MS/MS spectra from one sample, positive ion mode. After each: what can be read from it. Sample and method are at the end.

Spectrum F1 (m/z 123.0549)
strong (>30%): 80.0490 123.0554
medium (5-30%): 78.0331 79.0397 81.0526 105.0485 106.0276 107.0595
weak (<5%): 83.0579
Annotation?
[M+H]+ of C6H6N2O, probably Nicotinamide, NC(=O)c1cccnc1. Class: Pyridines and derivatives. Retention 336 s.
Chance of each structure for C6H6N2O [M+H]+: Nicotinamide, NC(=O)c1cccnc1, p=0.87; none of these, p=0.13
Assigned peaks: 123.0554 = C6H7N2O+ (precursor); 106.0276 = C6H4NO+; 80.0490 = C5H6N+; 78.0331 = C5H4N+

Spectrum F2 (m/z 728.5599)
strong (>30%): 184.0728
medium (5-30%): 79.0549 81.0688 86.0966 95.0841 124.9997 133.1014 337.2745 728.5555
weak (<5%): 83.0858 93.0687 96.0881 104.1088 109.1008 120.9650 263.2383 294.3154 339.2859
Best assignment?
Ion formula probably C41H79NO7P+. Class: Glycerophospholipids. Retention 357 s.
Assigned peaks: 728.5555 = C41H79NO7P+ (precursor); 337.2745 = C24H35N+•; 133.1014 = C10H13+; 109.1008 = C8H13+; 95.0841 = C7H11+; 86.0966 = C5H12N+; 83.0858 = C6H11+; 81.0688 = C6H9+

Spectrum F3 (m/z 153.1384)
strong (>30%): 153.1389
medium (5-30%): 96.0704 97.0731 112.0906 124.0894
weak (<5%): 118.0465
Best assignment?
Composition C9H17N2+; not identified further. Retention 346 s.

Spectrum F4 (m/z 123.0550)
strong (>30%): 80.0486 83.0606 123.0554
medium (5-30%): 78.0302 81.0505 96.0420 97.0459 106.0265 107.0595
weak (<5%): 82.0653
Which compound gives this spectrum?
[M+H]+ of C6H6N2O, probably Nicotinamide, NC(=O)c1cccnc1. Class: Pyridines and derivatives. A better scan would help confirm this. Retention 374 s.
Chance of each structure for C6H6N2O [M+H]+: Nicotinamide, NC(=O)c1cccnc1, p=0.84; none of these, p=0.16
Assigned peaks: 123.0554 = C6H7N2O+ (precursor); 80.0486 = C5H6N+

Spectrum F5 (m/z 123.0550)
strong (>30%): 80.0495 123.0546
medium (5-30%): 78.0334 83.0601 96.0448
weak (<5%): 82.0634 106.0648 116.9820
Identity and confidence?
[M+H]+ of C6H6N2O, probably Nicotinamide, NC(=O)c1cccnc1. Class: Pyridines and derivatives. Retention 372 s.
Chance of each structure for C6H6N2O [M+H]+: Nicotinamide, NC(=O)c1cccnc1, p=0.87; none of these, p=0.13
Assigned peaks: 123.0546 = C6H7N2O+ (precursor); 96.0448 = C5H6NO+; 80.0495 = C5H6N+; 78.0334 = C5H4N+

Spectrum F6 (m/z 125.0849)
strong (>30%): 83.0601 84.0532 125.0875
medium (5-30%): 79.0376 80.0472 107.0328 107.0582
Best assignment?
Not annotated. Retention 373 s.

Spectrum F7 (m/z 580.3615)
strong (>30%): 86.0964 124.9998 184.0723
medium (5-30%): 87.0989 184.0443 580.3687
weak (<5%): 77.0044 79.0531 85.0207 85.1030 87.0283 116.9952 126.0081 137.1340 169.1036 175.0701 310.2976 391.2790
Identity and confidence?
Ion C28H55NO9P+, likely [M+H]+ of C28H54NO9P; structure open. Class: Glycerophospholipids. Retention 375 s.
Assigned peaks: 86.0964 = C5H12N+

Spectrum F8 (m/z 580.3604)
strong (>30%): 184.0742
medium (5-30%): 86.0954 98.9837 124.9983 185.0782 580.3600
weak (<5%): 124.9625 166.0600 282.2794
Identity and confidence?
Ion C28H55NO9P+, likely [M+H]+ of C28H54NO9P; structure open. Class: Glycerophospholipids. A better scan would help confirm this. Retention 359 s.
Assigned peaks: 580.3600 = C28H55NO9P+ (precursor); 98.9837 = H4O4P+; 86.0954 = C5H12N+

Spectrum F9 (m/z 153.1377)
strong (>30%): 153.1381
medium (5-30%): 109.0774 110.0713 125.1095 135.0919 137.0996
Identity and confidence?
Ion formula probably C9H17N2+. A better scan would help confirm this. Retention 358 s.

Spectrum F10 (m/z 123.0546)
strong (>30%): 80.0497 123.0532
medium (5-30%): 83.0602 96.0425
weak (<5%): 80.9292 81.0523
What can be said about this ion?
[M+H]+ of C6H6N2O, probably Nicotinamide, NC(=O)c1cccnc1. Class: Pyridines and derivatives. Retention 377 s.
Chance of each structure for C6H6N2O [M+H]+: Nicotinamide, NC(=O)c1cccnc1, p=0.84; none of these, p=0.16
Assigned peaks: 123.0532 = C6H7N2O+ (precursor); 80.0497 = C5H6N+

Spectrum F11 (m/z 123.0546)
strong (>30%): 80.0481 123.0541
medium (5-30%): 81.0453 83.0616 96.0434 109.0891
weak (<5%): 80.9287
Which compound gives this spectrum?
[M+H]+ of C6H6N2O, probably Nicotinamide, NC(=O)c1cccnc1. Class: Pyridines and derivatives. A better scan would help confirm this. Retention 367 s.
Chance of each structure for C6H6N2O [M+H]+: Nicotinamide, NC(=O)c1cccnc1, p=0.84; none of these, p=0.16
Assigned peaks: 123.0541 = C6H7N2O+ (precursor); 96.0434 = C5H6NO+; 80.0481 = C5H6N+

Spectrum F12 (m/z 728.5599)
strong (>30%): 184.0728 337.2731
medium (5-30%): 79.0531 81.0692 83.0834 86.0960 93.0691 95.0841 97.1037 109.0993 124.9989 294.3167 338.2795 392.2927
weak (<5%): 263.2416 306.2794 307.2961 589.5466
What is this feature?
Ion formula probably C41H79NO7P+. Class: Glycerophospholipids. Retention 363 s.
Assigned peaks: 392.2927 = C27H38NO+; 337.2731 = C21H37O3+; 95.0841 = C7H11+; 93.0691 = C7H9+; 86.0960 = C5H12N+; 81.0692 = C6H9+; 79.0531 = C6H7+

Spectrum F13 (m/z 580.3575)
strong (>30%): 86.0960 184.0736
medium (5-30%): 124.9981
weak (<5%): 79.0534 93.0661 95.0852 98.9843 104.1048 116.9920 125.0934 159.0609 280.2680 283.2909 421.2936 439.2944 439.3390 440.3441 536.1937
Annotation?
Composition C28H55NO9P+; not identified further. A better scan would help confirm this. Retention 371 s.

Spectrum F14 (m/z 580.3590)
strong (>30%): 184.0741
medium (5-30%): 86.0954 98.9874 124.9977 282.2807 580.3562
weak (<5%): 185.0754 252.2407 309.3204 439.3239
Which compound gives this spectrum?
Ion C28H55NO9P+, likely [M+H]+ of C28H54NO9P; structure open. Class: Glycerophospholipids. Retention 377 s.
Assigned peaks: 580.3562 = C28H55NO9P+ (precursor); 86.0954 = C5H12N+

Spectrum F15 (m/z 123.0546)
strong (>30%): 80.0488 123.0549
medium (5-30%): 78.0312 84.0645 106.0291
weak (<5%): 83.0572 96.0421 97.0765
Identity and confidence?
[M+H]+ of C6H6N2O, probably Nicotinamide, NC(=O)c1cccnc1. Class: Pyridines and derivatives. Retention 369 s.
Chance of each structure for C6H6N2O [M+H]+: Nicotinamide, NC(=O)c1cccnc1, p=0.87; none of these, p=0.13
Assigned peaks: 123.0549 = C6H7N2O+ (precursor); 106.0291 = C6H4NO+; 80.0488 = C5H6N+

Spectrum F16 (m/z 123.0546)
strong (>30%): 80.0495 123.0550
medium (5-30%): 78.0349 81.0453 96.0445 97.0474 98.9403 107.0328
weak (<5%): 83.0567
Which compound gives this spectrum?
[M+H]+ of C6H6N2O, probably Nicotinamide, NC(=O)c1cccnc1. Class: Pyridines and derivatives. A better scan would help confirm this. Retention 371 s.
Chance of each structure for C6H6N2O [M+H]+: Nicotinamide, NC(=O)c1cccnc1, p=0.82; Isonicotinamide, NC(=O)c1ccncc1, p=0.05; none of these, p=0.13
Assigned peaks: 123.0550 = C6H7N2O+ (precursor); 96.0445 = C5H6NO+; 81.0453 = C4H5N2+; 80.0495 = C5H6N+

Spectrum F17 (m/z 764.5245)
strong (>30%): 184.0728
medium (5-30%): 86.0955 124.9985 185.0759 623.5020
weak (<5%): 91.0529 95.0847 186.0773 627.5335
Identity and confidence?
Ion formula probably C43H75NO8P+. Class: Glycerophospholipids. Retention 343 s.
Assigned peaks: 623.5020 = C41H67O4+; 91.0529 = C7H7+; 86.0955 = C5H12N+

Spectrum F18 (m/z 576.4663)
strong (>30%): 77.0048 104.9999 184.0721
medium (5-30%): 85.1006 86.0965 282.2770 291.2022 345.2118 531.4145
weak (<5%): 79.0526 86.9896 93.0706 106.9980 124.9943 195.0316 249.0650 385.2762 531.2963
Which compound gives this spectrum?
By mass alone: 86.0965 C5H12N+, 85.1006 C6H13+. Formula candidates: C32H66NO5S+ (65% of fragment height). Retention 344 s.

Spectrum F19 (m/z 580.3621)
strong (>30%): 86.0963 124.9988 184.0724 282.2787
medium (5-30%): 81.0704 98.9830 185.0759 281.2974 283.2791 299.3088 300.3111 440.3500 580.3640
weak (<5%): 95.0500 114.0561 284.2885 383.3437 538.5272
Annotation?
Ion C28H55NO9P+, likely [M+H]+ of C28H54NO9P; structure open. Class: Glycerophospholipids. Retention 379 s.
Assigned peaks: 580.3640 = C28H55NO9P+ (precursor); 440.3500 = C22H51NO5P+; 282.2787 = C18H36NO+; 98.9830 = H4O4P+; 86.0963 = C5H12N+; 81.0704 = C6H9+

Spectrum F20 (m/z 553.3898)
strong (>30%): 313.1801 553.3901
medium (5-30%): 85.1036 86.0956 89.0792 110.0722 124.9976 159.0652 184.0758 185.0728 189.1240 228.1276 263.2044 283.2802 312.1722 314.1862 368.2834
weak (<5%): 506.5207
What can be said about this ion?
Ion formula probably C30H58NaO5S+. Retention 345 s.
Chance of each structure for C30H58O5S [M+Na]+: Didodecyl 3,3'-sulphinylbispropionate, CCCCCCCCCCCCOC(=O)CC[S+]([O-])CCC(=O)OCCCCCCCCCCCC, p=0.34; none of these, p=0.66
Assigned peaks: 553.3901 = C30H58NaO5S+ (precursor); 189.1240 = C11H18NaO+; 159.0652 = C7H11O4+

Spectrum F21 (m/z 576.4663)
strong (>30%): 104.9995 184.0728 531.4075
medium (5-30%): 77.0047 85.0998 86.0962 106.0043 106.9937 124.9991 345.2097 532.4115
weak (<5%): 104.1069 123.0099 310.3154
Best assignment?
Precursor loses C2H7N to 531.4075. By mass alone: 86.0962 C5H12N+. Formula candidates: C32H66NO5S+ (69% of fragment height). Retention 341 s.

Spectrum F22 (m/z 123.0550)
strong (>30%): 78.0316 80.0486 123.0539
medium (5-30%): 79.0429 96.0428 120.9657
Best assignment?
[M+H]+ of C6H6N2O; best candidate, uncertain: Nicotinamide, NC(=O)c1cccnc1. Class: Pyridines and derivatives. A better scan would help confirm this. Retention 334 s.
Chance of each structure for C6H6N2O [M+H]+: Nicotinamide, NC(=O)c1cccnc1, p=0.56; Isonicotinamide, NC(=O)c1ccncc1, p=0.11; none of these, p=0.33
Assigned peaks: 123.0539 = C6H7N2O+ (precursor); 80.0486 = C5H6N+

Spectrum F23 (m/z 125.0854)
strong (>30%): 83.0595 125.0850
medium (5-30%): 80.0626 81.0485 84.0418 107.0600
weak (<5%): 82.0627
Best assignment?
Precursor loses CH3NO to 80.0626. Retention 371 s.

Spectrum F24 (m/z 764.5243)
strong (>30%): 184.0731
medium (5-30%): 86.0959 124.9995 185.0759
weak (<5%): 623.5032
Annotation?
Ion formula probably C43H75NO8P+. Class: Glycerophospholipids. Retention 337 s.
Assigned peaks: 623.5032 = C41H67O4+; 86.0959 = C5H12N+

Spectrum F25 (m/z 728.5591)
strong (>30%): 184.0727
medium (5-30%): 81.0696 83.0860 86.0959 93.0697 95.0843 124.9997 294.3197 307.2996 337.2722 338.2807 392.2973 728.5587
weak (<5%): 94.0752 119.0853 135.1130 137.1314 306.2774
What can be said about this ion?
Ion formula probably C41H79NO7P+. Class: Glycerophospholipids. Retention 360 s.
Assigned peaks: 728.5587 = C41H79NO7P+ (precursor); 337.2722 = C21H37O3+; 307.2996 = C21H39O+; 306.2774 = C20H36NO+; 119.0853 = C9H11+; 95.0843 = C7H11+; 93.0697 = C7H9+; 86.0959 = C5H12N+; 83.0860 = C6H11+; 81.0696 = C6H9+

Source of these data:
Instrument: maXis
Run type: blank
Title: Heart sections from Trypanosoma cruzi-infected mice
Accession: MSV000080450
